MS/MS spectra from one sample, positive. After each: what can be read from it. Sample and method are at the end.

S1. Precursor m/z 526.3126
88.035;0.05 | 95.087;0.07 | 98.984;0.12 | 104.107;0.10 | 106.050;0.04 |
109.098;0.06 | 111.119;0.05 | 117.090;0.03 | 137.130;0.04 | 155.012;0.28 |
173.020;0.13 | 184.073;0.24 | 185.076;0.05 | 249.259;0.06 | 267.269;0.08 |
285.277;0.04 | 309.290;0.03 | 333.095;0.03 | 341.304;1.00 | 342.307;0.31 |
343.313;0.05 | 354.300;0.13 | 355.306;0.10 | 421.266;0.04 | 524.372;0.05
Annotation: A weak lead: LPS 18:0, C24H48NO9P, [M+H]+. Eluted at 4.0 min.
Peaks: 98.984: H4O4P+; 104.107: C5H14NO+; 106.050: C3H8NO3+; 173.020: C3H10O6P+; 184.073: C5H15NO4P+; 249.259: C18H33+; 267.269: C18H35O+; 341.304: C21H41O3+; 354.300: C21H40NO3+

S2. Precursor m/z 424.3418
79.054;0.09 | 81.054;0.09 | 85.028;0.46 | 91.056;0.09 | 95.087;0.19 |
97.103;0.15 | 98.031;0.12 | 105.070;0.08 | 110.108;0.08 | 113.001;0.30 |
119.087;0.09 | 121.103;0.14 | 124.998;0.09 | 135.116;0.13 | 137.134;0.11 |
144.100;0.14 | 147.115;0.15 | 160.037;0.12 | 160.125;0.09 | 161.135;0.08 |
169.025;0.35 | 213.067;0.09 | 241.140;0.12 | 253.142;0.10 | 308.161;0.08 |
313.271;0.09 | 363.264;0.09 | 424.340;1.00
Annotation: Ion formula probably C25H46NO4+. Eluted at 4.1 min.

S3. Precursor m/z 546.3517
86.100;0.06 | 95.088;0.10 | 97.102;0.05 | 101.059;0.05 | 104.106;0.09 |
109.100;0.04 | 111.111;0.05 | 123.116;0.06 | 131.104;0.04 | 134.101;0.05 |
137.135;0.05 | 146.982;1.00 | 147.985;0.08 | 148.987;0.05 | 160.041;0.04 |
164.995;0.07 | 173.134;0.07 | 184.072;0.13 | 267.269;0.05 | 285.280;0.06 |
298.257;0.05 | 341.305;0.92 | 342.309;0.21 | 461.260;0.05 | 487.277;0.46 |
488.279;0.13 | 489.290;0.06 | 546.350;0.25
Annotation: C26H54NNaO7P+; most likely C26H54NO7P as [M+Na]+. No structure assigned. Class: Glycerophospholipids. Eluted at 4.2 min.
Peaks: 97.102: C7H13+; 101.059: C5H9O2+; 109.100: C8H13+; 123.116: C9H15+; 146.982: C2H5NaO4P+; 267.269: C18H35O+; 285.280: C18H37O2+; 341.305: C21H41O3+; 487.277: C23H45NaO7P+ loss of C3H9N; 546.350: C26H54NNaO7P+ precursor

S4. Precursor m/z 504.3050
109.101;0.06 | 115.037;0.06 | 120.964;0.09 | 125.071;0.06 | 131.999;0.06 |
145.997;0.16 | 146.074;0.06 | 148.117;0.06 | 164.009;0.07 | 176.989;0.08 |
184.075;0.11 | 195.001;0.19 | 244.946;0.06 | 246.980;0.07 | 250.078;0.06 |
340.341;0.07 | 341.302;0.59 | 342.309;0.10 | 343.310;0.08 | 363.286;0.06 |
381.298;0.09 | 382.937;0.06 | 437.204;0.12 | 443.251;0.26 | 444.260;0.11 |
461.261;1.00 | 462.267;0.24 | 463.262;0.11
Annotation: Composition C23H48NNaO7P+; not identified further. A better scan would help confirm this. Eluted at 4.2 min.

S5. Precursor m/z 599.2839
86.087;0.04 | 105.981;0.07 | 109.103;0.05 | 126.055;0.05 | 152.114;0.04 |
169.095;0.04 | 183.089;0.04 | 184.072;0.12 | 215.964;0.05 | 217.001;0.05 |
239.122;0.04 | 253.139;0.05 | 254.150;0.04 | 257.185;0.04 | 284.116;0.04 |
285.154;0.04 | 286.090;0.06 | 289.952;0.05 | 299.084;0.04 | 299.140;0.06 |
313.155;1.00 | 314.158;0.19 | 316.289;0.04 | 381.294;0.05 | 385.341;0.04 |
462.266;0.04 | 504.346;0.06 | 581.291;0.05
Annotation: Ion formula probably C34H39N4O6+. A better scan would help confirm this. Eluted at 4.3 min.
Peaks: 126.055: C6H8NO2+; 184.072: C7H10N3O3+; 253.139: C9H21N2O6+; 254.150: C12H20N3O3+; 257.185: C13H25N2O3+; 299.140: C17H19N2O3+; 313.155: C18H21N2O3+

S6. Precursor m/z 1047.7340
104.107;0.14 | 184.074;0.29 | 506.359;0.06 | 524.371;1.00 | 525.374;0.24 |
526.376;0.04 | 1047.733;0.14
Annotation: Composition C52H109N2O14P2+; not identified further. Much of the strong signal is not assigned to this ion. Eluted at 4.3 min.

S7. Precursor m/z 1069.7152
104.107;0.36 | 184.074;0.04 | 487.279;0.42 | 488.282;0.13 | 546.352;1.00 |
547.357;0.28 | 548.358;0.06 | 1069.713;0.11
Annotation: Composition C52H108N2NaO14P2+; not identified further. Much of the strong signal is not assigned to this ion. Eluted at 4.3 min.

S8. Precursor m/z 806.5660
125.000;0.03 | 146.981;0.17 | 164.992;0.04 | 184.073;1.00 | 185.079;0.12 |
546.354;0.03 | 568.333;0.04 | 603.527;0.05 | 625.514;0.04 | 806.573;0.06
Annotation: C46H81NO8P+; most likely C46H80NO8P as [M+H]+. No structure assigned. Class: Glycerophospholipids. A better scan would help confirm this. Eluted at 4.4 min.
Peaks: 184.073: C5H15NO4P+; 625.514: C34H74O7P+; 806.573: C46H81NO8P+ precursor

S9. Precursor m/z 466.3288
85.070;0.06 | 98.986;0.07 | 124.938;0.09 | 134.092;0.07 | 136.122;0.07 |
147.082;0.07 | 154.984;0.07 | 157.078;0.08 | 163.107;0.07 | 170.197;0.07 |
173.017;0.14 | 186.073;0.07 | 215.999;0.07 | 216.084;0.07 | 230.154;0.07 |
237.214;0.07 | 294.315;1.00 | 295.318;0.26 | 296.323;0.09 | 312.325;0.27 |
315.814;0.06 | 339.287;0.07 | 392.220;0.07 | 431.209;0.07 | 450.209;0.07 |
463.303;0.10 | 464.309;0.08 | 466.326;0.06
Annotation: Probably LPE O-18:1, C23H48NO6P, as [M+H]+. Eluted at 4.5 min.
Peaks: 230.154: C15H20NO+; 294.315: C20H40N+; 312.325: C20H42NO+; 339.287: C21H39O3+; 466.326: C23H49NO6P+ precursor

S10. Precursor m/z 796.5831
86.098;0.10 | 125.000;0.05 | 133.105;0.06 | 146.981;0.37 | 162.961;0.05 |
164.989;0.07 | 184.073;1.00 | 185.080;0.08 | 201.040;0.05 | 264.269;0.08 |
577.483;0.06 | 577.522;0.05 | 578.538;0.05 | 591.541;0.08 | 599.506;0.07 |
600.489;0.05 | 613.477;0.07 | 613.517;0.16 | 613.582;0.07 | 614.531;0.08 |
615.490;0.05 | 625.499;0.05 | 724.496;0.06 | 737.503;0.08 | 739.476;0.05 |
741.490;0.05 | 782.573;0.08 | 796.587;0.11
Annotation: C45H83NO8P+; most likely C45H82NO8P as [M+H]+. No structure assigned. Class: Glycerophospholipids. Eluted at 5.2 min.
Peaks: 125.000: C2H6O4P+; 184.073: C5H15NO4P+; 185.080: C9H13O4+; 264.269: C18H34N+; 577.483: C36H65O5+; 613.477: C32H70O8P+; 613.517: C40H69O4+; 614.531: C43H68NO+; 615.490: C39H68O3P+; 796.587: C45H83NO8P+ precursor

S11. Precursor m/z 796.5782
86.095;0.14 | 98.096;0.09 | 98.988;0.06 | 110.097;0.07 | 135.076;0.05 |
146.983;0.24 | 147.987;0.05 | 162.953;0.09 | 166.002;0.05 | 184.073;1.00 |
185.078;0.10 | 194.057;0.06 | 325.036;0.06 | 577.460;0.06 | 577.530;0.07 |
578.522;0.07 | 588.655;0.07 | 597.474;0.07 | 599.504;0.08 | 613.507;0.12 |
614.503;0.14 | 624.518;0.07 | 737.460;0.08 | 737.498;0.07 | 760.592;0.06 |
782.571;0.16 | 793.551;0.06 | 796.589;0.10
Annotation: Fragments with one fitting formula: 98.096 C6H12N+. Eluted at 5.3 min.

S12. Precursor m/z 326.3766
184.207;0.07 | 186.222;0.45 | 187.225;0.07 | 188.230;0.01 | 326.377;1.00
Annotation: [M]+ of C22H48N; a weak lead is Didecyl-dimethylammonium, CCCCCCCCCC[N+](C)(C)CCCCCCCCCC or something close to it. Class: Organonitrogen compounds. A better scan would help confirm this. Eluted at 5.3 min.
Structure candidates for C22H48N [M]+, most likely first: Didecyl-dimethylammonium, CCCCCCCCCC[N+](C)(C)CCCCCCCCCC, p=0.58; not listed, p=0.42
Peaks: 186.222: C12H28N+; 326.377: C22H48N+ precursor

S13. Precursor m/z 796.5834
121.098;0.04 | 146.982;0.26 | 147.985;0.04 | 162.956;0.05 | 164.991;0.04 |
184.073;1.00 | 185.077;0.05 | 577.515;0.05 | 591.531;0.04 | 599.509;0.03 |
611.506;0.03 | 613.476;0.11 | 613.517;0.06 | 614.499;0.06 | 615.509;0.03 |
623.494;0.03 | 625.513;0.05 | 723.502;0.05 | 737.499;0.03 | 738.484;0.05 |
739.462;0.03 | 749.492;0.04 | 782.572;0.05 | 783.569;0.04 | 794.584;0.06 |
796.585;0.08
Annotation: Ion formula probably C45H83NO8P+. Eluted at 5.8 min.
Peaks: 184.073: C5H15NO4P+; 613.517: C40H69O4+; 625.513: C34H74O7P+; 782.572: C44H81NO8P+ loss of CH2; 796.585: C45H83NO8P+ precursor

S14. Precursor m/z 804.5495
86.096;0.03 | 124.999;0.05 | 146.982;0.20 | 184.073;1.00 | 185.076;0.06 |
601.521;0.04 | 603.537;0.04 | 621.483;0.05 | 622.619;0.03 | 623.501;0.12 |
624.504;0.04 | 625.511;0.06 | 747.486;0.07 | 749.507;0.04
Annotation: Probably PC 38:7, C46H78NO8P, as [M+H]+. Eluted at 5.8 min.
Peaks: 124.999: C2H6O4P+; 184.073: C5H15NO4P+; 621.483: C34H70O7P+; 749.507: C43H74O8P+ loss of C3H5N

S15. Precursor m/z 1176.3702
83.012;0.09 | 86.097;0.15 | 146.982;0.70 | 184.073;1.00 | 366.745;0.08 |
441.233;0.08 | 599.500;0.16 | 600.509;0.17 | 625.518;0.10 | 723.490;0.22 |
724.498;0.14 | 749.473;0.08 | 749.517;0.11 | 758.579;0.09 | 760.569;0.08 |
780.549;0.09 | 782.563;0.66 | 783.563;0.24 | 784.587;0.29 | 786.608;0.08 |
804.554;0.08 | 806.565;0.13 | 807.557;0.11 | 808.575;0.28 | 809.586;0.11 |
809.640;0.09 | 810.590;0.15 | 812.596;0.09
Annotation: Fragments with one fitting formula: 86.097 C5H12N+, 83.012 C4H3O2+. Eluted at 6.0 min.

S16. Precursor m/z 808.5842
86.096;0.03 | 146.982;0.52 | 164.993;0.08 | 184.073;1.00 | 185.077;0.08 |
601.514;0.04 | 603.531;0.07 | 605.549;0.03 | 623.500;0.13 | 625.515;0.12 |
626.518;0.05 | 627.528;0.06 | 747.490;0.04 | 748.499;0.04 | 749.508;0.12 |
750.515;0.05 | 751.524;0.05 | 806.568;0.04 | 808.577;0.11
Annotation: Ion formula probably C44H84NNaO8P+. A better scan would help confirm this. Eluted at 6.0 min.
Peaks: 146.982: C2H5NaO4P+; 164.993: C2H7NaO5P+; 603.531: C37H72NaO4+; 749.508: C41H75NaO8P+ loss of C3H9N; 751.524: C41H77NaO8P+ loss of C3H7N; 808.577: C44H84NNaO8P+ precursor

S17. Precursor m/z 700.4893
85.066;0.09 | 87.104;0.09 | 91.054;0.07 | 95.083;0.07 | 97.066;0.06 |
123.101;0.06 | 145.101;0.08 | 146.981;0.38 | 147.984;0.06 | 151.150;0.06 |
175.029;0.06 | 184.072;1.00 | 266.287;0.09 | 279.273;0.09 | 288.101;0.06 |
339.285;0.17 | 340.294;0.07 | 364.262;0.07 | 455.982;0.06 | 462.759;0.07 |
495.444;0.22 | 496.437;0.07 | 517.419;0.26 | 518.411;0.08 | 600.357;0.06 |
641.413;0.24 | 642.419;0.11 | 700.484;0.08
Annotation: Probably PC 30:3, C38H70NO8P, as [M+H]+. Eluted at 6.2 min.
Peaks: 91.054: C7H7+; 145.101: C11H13+; 184.072: C5H15NO4P+; 495.444: C34H57NO+•; 496.437: C30H58NO4+; 700.484: C38H71NO8P+ precursor

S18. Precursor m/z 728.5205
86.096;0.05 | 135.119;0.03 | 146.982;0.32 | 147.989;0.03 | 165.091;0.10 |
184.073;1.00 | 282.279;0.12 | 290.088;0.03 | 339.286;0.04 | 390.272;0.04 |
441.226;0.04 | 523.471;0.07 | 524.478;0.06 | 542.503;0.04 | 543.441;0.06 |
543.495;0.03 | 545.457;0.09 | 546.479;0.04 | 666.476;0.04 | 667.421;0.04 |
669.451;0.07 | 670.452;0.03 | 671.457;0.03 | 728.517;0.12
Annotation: Probably PC 32:3, C40H74NO8P, as [M+H]+. Eluted at 6.4 min.
Peaks: 86.096: C5H12N+; 165.091: C10H13O2+; 184.073: C5H15NO4P+; 282.279: C18H36NO+; 523.471: C33H63O4+; 543.441: C35H59O4+; 545.457: C35H61O4+; 669.451: C37H66O8P+ loss of C3H9N; 728.517: C40H75NO8P+ precursor

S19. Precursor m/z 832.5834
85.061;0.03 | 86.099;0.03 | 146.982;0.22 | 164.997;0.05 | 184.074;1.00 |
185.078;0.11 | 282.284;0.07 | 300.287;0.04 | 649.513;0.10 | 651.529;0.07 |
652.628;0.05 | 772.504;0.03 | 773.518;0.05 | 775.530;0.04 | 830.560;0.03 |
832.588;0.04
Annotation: A weak lead: PC 40:7, C48H82NO8P, [M+H]+. Eluted at 6.4 min.
Peaks: 184.074: C5H15NO4P+; 832.588: C48H83NO8P+ precursor

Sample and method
Organism: Mus musculus
Acquired on: impact
Study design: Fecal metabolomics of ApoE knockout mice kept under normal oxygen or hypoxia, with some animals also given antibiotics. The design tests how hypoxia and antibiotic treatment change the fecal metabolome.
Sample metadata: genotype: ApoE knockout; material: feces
Title: ApoE-Knockout Mice Hypoxia Antibiotics
MassIVE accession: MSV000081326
